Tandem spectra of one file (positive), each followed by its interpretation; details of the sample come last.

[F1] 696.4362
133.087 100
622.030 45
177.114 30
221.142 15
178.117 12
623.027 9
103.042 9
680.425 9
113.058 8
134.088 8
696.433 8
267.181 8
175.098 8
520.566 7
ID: Best ion formula, uncertain: C30H66NO16+. Observed at 199 s.

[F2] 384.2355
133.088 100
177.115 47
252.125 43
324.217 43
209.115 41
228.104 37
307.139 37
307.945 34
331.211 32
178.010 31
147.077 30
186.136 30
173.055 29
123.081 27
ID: Low-mass fragments fit 173.055 C6H9N2O4+, 123.081 C8H11O+. Observed at 206 s.

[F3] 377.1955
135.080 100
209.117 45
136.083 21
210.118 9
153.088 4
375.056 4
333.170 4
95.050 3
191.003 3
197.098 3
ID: Best ion formula, uncertain: C21H29O6+. Another ion of the same compound would help confirm this. Observed at 223 s.
Assigned peaks: 135.080 C9H11O+; 209.117 C12H17O3+

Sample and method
Mass spectrometer: maXis
Study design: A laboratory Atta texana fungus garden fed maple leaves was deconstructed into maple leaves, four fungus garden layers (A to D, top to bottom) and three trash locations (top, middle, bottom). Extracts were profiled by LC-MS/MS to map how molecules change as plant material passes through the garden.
Run type: blank
Method: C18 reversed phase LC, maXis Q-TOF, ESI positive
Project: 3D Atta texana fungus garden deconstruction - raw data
